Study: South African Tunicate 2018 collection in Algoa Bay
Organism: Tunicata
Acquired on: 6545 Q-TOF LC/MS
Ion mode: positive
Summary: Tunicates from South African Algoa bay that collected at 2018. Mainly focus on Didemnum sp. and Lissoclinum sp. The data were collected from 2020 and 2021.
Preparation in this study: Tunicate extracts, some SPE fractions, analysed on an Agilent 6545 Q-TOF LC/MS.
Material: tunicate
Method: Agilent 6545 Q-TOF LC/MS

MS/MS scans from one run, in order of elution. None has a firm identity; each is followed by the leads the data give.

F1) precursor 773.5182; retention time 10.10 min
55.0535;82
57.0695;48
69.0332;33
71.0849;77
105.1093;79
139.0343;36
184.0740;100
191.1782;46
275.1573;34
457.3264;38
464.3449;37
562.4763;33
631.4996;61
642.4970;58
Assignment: Small ions: 71.0849 C5H11+, 57.0695 C4H9+, 55.0535 C4H7+.

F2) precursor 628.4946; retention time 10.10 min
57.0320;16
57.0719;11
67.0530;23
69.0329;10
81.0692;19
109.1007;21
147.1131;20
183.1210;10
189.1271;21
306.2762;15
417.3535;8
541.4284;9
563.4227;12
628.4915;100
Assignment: Ion formula probably C39H66NO5+.
Peak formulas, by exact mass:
628.4915 = C39H66NO5+ (precursor)
417.3535 = C24H49O5+
306.2762 = C20H36NO+
189.1271 = C13H17O+
109.1007 = C8H13+
81.0692 = C6H9+
69.0329 = C4H5O+
67.0530 = C5H7+

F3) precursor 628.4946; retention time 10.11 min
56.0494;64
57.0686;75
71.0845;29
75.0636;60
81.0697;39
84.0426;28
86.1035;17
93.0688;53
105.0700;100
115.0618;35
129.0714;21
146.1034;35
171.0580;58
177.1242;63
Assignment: Ion formula probably C39H66NO5+.

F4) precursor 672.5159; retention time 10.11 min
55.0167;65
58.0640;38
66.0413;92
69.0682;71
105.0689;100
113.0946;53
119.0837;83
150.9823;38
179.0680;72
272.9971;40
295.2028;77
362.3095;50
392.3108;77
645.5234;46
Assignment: Small ions: 105.0689 C8H9+, 58.0640 C3H8N+, 55.0167 C3H3O+.

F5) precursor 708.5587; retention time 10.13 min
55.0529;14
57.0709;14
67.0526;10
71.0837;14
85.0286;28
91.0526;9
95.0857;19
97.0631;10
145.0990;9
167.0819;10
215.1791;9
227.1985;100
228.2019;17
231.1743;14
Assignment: Small ions: 95.0857 C7H11+, 85.0286 C4H5O2+.

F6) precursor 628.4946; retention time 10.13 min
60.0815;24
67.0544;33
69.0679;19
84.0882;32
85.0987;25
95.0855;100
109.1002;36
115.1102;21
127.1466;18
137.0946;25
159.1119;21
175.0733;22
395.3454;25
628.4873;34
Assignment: Ion formula probably C39H66NO5+.

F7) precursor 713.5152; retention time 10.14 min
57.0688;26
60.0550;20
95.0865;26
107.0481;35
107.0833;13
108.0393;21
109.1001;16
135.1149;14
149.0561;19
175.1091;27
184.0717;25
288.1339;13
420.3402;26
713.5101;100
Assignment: Small ions: 109.1001 C8H13+, 57.0688 C4H9+.

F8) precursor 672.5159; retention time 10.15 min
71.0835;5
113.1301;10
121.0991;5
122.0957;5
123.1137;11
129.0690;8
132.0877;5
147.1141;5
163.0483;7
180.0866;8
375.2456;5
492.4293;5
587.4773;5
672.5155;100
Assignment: Small ions: 129.0690 C10H9+, 122.0957 C8H12N+.

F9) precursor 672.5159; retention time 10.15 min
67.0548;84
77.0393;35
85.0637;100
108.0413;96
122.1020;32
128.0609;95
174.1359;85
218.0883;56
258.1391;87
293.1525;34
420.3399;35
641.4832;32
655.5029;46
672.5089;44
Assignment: Small ions: 67.0548 C5H7+.

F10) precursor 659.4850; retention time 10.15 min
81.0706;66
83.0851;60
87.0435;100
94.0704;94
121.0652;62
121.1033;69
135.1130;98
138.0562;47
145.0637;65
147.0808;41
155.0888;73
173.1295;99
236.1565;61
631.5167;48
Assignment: Ion formula probably C38H68NaO7+.

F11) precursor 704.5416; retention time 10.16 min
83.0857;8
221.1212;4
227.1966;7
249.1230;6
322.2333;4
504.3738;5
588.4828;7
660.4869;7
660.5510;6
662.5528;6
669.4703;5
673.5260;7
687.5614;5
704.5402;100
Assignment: Neutral losses: CO2 to 660.5510. Small ions: 83.0857 C6H11+.

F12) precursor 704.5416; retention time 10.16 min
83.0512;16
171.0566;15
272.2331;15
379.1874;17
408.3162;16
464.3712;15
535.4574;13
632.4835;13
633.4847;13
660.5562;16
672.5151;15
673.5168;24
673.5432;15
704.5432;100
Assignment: No annotation.

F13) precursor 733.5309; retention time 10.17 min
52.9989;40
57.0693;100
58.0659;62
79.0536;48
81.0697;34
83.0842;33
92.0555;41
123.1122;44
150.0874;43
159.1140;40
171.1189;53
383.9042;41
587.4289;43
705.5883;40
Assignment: Small ions: 83.0842 C6H11+, 81.0697 C6H9+, 79.0536 C6H7+, 57.0693 C4H9+.

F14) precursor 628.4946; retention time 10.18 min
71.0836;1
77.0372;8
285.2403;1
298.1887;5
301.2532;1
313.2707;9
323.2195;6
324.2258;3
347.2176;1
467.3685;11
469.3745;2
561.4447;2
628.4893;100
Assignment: Ion formula probably C39H66NO5+. This scan alone may not settle the call.
Peak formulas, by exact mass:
628.4893 = C39H66NO5+ (precursor)
467.3685 = C28H51O5+
323.2195 = C19H31O4+
313.2707 = C19H37O3+
285.2403 = C17H33O3+

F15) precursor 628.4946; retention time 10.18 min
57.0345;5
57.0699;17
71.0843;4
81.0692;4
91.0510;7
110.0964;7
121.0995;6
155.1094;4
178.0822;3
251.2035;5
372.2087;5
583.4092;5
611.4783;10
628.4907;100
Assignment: Ion formula probably C39H66NO5+. This scan alone may not settle the call.

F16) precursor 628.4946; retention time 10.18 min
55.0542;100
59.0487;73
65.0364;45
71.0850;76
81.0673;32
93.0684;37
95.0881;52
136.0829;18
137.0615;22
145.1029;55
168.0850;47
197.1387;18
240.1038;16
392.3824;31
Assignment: Ion formula probably C39H66NO5+.

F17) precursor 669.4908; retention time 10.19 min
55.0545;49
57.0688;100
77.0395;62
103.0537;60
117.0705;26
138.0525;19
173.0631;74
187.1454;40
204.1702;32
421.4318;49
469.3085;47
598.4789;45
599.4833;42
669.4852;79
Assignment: Small ions: 103.0537 C8H7+, 57.0688 C4H9+, 55.0545 C4H7+.

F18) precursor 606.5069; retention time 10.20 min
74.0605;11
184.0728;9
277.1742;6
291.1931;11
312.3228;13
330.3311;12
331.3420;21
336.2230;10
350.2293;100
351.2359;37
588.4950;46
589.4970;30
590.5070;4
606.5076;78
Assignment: Neutral losses: H2O to 588.4950. Small ions: 74.0605 C3H8NO+.

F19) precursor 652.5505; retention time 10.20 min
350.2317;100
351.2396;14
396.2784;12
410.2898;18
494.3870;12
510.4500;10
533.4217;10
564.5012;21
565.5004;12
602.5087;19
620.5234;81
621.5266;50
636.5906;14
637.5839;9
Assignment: Ion formula probably C39H74NO6+.
Peak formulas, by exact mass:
621.5266 = C38H71NO5+•
620.5234 = C38H70NO5+
602.5087 = C38H68NO4+
510.4500 = C31H60NO4+
410.2898 = C23H40NO5+
351.2396 = C20H33NO4+•
350.2317 = C20H32NO4+

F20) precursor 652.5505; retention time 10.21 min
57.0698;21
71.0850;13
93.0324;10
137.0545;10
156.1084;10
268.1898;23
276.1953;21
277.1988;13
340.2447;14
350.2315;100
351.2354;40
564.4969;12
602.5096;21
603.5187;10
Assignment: Ion formula probably C39H74NO6+.
Peak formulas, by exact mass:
602.5096 = C38H68NO4+
564.4969 = C35H66NO4+
350.2315 = C20H32NO4+
340.2447 = C19H34NO4+
277.1988 = C14H29O5+
276.1953 = C17H26NO2+
268.1898 = C15H26NO3+
93.0324 = C6H5O+
71.0850 = C5H11+
57.0698 = C4H9+

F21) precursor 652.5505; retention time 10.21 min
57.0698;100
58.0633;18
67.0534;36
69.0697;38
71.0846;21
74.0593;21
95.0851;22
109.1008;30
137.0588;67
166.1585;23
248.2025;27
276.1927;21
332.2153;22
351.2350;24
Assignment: Ion formula probably C39H74NO6+. This scan alone may not settle the call.
Peak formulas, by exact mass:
166.1585 = C11H20N+
137.0588 = C8H9O2+
109.1008 = C8H13+
95.0851 = C7H11+
71.0846 = C5H11+
69.0697 = C5H9+
67.0534 = C5H7+
57.0698 = C4H9+

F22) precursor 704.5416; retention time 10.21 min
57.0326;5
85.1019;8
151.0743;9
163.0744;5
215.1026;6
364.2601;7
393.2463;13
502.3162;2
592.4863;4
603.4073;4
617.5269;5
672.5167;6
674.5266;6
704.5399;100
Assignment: Neutral losses: CH2O to 674.5266. Small ions: 57.0326 C3H5O+.

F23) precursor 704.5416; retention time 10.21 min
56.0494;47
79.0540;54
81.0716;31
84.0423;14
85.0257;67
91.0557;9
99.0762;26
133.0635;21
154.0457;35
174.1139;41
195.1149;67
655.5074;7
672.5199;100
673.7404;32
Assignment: Small ions: 79.0540 C6H7+, 56.0494 C3H6N+.

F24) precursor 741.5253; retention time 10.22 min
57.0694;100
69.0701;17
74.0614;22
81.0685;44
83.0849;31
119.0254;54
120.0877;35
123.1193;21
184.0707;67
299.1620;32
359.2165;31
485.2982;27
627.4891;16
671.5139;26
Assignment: Small ions: 83.0849 C6H11+, 69.0701 C5H9+, 57.0694 C4H9+.

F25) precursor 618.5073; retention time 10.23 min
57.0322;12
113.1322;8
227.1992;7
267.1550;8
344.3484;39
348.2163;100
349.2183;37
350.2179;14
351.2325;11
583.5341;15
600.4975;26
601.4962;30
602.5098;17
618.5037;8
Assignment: Ion formula probably C38H68NO5+.

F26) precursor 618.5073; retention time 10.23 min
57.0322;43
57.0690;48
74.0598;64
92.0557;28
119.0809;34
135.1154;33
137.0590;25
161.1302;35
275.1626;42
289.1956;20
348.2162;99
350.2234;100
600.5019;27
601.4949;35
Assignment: Ion formula probably C38H68NO5+. This scan alone may not settle the call.
Peak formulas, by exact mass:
348.2162 = C20H30NO4+
275.1626 = C17H23O3+
137.0590 = C8H9O2+
135.1154 = C10H15+
74.0598 = C3H8NO+
57.0690 = C4H9+
57.0322 = C3H5O+

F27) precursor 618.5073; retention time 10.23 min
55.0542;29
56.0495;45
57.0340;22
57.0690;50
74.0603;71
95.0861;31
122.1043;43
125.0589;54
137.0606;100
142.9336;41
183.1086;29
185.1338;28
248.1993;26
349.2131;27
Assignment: Ion formula probably C38H68NO5+. This scan alone may not settle the call.

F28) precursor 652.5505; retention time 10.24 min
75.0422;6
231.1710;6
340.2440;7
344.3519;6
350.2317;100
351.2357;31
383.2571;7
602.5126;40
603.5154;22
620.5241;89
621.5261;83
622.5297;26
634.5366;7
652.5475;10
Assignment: Likely formula C39H73NO6 ([M+H]+, ion C39H74NO6+).
Peak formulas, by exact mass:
652.5475 = C39H74NO6+ (precursor)
634.5366 = C39H72NO5+
620.5241 = C38H70NO5+
602.5126 = C38H68NO4+
350.2317 = C20H32NO4+
344.3519 = C21H46NO2+

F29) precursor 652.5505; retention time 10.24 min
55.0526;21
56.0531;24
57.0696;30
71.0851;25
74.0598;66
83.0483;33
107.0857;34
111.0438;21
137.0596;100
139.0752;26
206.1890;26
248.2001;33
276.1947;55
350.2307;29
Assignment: Ion formula probably C39H74NO6+.
Peak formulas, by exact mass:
350.2307 = C20H32NO4+
276.1947 = C17H26NO2+
248.2001 = C16H26NO+
206.1890 = C14H24N+
139.0752 = C8H11O2+
137.0596 = C8H9O2+
111.0438 = C6H7O2+
107.0857 = C8H11+
83.0483 = C5H7O+
71.0851 = C5H11+
57.0696 = C4H9+
